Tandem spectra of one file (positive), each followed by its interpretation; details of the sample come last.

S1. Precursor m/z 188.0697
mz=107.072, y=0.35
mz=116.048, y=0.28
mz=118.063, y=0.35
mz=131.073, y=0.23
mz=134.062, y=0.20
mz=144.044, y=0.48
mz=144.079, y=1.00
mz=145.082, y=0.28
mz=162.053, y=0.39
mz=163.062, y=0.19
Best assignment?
Composition C11H10NO2+; not identified further. Eluted at 103 s.

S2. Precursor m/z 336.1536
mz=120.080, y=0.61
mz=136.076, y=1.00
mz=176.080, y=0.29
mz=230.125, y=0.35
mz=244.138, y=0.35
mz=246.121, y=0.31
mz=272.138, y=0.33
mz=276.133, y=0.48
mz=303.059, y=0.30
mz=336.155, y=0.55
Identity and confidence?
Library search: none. Formula: undetermined. Neutral losses: C2H4O2 to 276.133, CH2O2 + H2O to 272.138. Eluted at 104 s.

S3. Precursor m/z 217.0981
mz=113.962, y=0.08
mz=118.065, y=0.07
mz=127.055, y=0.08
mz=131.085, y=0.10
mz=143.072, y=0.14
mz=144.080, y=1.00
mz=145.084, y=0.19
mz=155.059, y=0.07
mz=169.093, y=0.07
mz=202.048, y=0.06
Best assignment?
Tentative composition C12H13N2O2+. Estimated probability 0.57. Eluted at 116 s.

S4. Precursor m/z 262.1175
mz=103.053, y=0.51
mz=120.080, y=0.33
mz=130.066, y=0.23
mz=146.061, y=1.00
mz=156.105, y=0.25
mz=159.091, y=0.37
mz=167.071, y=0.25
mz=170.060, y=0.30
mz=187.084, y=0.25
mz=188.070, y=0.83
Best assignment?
Tentative composition C13H16N3O3+. Estimated probability 0.75. Eluted at 125 s.

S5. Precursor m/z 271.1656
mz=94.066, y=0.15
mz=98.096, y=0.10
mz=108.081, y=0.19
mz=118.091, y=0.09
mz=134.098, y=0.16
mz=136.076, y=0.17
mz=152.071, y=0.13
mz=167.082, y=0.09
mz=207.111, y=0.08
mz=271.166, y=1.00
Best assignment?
Tentative composition C13H23N2O4+. A better scan would help confirm this. Eluted at 135 s.

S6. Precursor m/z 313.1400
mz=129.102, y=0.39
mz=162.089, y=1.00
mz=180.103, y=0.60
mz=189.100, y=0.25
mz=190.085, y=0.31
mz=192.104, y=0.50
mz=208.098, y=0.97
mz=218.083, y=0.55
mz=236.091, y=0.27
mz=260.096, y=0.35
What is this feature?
Tentative composition C14H21N2O6+. A better scan would help confirm this. Estimated probability 0.85. Eluted at 138 s.

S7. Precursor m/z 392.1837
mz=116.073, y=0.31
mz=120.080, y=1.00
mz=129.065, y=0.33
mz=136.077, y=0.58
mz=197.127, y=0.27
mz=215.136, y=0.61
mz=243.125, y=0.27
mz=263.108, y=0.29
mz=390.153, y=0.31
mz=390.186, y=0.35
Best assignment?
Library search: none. Formula: undetermined. Low-mass fragments fit 120.080 C8H10N+. Possible markers: 120.080 (phenylalanine immonium). Eluted at 158 s.

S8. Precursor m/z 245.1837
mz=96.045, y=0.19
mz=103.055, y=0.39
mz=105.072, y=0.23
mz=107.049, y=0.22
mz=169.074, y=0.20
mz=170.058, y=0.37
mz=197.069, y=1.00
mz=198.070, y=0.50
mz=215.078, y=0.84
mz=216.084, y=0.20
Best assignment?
Tentative composition C12H25N2O3+. A better scan would help confirm this. Much of the strong signal is not assigned to this ion. Eluted at 167 s.

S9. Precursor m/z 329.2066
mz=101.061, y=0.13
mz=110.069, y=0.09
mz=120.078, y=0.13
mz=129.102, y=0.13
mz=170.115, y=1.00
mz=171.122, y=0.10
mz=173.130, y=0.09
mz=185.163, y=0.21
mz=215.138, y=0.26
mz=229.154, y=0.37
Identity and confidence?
Tentative composition C16H29N2O5+. A better scan would help confirm this. Estimated probability 0.73. Eluted at 167 s.

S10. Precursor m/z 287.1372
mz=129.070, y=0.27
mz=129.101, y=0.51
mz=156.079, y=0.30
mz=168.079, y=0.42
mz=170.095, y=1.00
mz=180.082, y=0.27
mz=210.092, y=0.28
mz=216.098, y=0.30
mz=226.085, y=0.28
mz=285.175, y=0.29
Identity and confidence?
Tentative composition C16H19N2O3+. A better scan would help confirm this. Much of the strong signal is not assigned to this ion. Eluted at 174 s.

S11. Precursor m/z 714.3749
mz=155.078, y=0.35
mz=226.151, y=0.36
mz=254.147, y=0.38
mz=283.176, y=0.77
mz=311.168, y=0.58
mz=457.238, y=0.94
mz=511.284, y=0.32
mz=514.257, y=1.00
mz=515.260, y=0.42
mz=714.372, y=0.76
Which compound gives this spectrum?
Ion C30H52N9O11+, likely [M+H]+ of C30H51N9O11; structure open. Estimated probability 0.90. Eluted at 176 s.

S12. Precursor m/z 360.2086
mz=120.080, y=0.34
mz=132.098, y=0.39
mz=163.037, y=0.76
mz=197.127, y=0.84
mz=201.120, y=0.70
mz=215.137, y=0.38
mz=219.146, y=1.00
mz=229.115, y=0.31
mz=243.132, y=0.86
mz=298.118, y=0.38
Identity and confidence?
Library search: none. Formula: undetermined. Low-mass fragments fit 120.080 C8H10N+. Possible markers: 120.080 (phenylalanine immonium). Eluted at 179 s.

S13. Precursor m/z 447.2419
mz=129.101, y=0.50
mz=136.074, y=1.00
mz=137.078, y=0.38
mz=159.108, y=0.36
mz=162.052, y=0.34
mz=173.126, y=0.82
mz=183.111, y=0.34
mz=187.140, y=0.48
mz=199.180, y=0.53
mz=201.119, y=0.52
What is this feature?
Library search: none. Formula: undetermined. Eluted at 181 s.

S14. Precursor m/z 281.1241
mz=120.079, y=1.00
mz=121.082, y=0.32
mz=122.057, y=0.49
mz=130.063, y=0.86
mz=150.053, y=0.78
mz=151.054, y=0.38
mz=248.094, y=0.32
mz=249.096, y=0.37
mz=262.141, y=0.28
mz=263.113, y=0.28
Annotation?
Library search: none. Ranked ion formulas (unconfirmed): C12H17N4O4+ (66% of fragment height). If right, neutral C12H16N4O4, [M+H]+. Neutral losses: H2O to 263.113, CH4O to 249.096. Eluted at 192 s.

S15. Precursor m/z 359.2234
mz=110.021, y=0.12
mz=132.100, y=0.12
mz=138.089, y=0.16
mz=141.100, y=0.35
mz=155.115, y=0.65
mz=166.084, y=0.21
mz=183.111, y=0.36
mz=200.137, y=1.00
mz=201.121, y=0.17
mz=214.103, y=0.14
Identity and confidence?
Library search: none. Formula: undetermined. Eluted at 203 s.

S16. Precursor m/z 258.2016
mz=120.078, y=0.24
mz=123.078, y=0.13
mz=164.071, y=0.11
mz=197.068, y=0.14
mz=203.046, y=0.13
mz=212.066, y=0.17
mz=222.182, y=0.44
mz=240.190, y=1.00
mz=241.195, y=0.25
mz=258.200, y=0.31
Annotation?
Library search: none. Formula: undetermined. Neutral losses: H2O to 240.190, 2 H2O to 222.182. Eluted at 206 s.

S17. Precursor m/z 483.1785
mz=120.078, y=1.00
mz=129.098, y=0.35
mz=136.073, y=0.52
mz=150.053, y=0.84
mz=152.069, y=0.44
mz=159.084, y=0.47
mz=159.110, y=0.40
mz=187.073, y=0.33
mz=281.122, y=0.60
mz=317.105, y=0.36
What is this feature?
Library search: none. Formula: undetermined. Eluted at 209 s.

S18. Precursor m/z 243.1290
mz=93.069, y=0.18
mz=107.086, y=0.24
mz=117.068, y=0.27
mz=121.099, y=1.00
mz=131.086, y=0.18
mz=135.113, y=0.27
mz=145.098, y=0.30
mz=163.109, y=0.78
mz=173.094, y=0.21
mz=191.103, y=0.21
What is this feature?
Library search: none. Formula: undetermined. Eluted at 211 s.

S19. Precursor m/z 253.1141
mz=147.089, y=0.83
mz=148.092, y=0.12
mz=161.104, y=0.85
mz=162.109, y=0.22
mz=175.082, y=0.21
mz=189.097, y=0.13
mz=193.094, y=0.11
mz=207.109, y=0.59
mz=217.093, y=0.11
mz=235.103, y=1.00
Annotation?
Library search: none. Ranked ion formulas (unconfirmed): C10H18N2NaO4+ (72% of fragment height). Neutral losses: H2O to 235.103, 2 H2O to 217.093, CH2O2 to 207.109, CH2O2 + H2O to 189.097. Eluted at 220 s.

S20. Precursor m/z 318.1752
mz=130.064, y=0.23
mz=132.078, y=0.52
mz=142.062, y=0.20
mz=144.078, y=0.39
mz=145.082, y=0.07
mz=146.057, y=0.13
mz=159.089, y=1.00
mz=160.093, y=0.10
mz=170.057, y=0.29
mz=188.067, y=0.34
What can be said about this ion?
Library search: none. Formula: undetermined. Eluted at 221 s.

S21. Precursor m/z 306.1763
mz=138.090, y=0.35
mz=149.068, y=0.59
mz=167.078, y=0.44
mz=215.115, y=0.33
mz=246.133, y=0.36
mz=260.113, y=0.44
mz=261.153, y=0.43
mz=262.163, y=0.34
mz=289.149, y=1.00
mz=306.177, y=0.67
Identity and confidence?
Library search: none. Formula: undetermined. Neutral losses: NH3 to 289.149, CH3NO to 261.153. Eluted at 226 s.

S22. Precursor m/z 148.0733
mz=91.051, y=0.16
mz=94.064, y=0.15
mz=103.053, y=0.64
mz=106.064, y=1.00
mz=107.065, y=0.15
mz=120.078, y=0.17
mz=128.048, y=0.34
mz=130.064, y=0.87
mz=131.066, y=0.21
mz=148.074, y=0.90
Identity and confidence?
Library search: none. Formula: undetermined. Neutral losses: CO to 120.078. Eluted at 231 s.

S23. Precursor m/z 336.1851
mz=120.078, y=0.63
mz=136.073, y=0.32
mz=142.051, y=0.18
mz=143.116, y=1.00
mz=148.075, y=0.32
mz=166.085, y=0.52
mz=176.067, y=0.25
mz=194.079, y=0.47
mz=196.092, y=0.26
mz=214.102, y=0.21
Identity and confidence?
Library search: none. Formula: undetermined. Eluted at 232 s.

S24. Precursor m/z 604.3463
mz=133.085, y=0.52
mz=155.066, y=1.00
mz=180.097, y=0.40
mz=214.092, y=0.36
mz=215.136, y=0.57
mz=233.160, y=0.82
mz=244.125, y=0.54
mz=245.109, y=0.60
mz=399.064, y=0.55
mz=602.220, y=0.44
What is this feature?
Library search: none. Formula: undetermined. Eluted at 237 s.

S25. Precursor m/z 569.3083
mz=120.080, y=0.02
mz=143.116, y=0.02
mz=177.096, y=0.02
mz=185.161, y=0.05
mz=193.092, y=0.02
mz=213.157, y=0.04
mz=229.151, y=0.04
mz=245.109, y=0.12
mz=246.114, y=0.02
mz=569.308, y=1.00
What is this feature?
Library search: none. Formula: undetermined. Low-mass fragments fit 120.080 C8H10N+. Possible markers: 120.080 (phenylalanine immonium). Eluted at 237 s.

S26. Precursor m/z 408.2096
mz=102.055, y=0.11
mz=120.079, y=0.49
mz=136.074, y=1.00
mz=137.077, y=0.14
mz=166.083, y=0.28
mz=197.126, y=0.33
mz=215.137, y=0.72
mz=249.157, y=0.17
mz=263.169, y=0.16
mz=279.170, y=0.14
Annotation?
Ion C20H30N3O6+, likely [M+H]+ of C20H29N3O6; structure open. A better scan would help confirm this. Estimated probability 0.73. Eluted at 238 s.
Ranked candidates for C20H29N3O6 [M+H]+: Glu-Ile-Phe, CCC(C)C(NC(=O)C(N)CCC(=O)O)C(=O)NC(Cc1ccccc1)C(=O)O: 12% | Glu-Leu-Phe, CC(C)CC(NC(=O)C(N)CCC(=O)O)C(=O)NC(Cc1ccccc1)C(=O)O: 6% | something else: 82%

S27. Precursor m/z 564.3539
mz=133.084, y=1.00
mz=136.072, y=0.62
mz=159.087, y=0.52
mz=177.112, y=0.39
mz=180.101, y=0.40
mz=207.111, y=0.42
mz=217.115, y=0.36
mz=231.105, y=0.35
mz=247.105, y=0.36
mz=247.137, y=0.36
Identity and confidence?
Composition C24H54NO13+; not identified further. A better scan would help confirm this. Eluted at 238 s.

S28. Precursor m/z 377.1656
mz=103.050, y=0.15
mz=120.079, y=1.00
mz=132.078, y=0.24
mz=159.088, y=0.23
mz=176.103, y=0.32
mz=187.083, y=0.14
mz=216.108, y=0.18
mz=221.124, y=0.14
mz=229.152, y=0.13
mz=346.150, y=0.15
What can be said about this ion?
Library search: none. Ranked ion formulas (unconfirmed): C14H25N4O8+ (93% of fragment height). Eluted at 246 s.

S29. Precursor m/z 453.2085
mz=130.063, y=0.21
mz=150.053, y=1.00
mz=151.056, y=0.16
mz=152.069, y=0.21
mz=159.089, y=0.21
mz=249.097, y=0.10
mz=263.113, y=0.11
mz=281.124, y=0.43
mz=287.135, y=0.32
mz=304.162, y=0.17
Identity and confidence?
Ion C24H29N4O5+, likely [M+H]+ of C24H28N4O5; structure open. Estimated probability 0.76. Eluted at 250 s.

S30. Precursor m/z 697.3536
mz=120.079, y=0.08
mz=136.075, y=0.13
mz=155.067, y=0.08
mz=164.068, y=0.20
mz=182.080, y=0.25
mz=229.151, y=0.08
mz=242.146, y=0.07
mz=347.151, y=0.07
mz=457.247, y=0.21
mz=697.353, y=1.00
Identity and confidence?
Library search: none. Formula: undetermined. Eluted at 252 s.

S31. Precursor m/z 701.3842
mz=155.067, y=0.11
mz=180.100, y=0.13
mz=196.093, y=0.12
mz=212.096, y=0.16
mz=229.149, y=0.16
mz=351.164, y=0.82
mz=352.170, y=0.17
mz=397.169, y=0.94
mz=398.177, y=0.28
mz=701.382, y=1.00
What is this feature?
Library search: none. Ranked ion formulas (unconfirmed): C41H51F2N4O4+ (93% of fragment height); C38H52F3N4O5+ (93% of fragment height). Eluted at 261 s.

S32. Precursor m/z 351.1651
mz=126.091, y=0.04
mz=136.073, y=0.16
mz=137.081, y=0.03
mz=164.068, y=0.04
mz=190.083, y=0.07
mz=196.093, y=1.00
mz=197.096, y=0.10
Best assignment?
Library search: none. Ranked ion formulas (unconfirmed): C16H23N4O5+ (94% of fragment height). Eluted at 262 s.

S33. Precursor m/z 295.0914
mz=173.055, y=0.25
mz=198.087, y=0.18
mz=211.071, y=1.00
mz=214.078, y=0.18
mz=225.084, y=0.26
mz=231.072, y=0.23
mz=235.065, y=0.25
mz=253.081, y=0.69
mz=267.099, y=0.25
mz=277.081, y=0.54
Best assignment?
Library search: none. Formula: undetermined. Neutral losses: H2O to 277.081, C2H2O to 253.081. Eluted at 262 s.

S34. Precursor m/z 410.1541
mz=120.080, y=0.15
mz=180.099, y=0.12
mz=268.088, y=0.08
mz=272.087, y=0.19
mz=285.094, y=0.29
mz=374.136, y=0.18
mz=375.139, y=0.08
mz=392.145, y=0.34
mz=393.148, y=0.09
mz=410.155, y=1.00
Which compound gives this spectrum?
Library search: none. Ranked ion formulas (unconfirmed): C18H24N3O8+ (83% of fragment height). If right, neutral C18H23N3O8, [M+H]+. Neutral losses: H2O to 392.145. Eluted at 265 s.

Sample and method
The study covers: Homo sapiens, Rattus norvegicus
MS platform: maXis
Preparation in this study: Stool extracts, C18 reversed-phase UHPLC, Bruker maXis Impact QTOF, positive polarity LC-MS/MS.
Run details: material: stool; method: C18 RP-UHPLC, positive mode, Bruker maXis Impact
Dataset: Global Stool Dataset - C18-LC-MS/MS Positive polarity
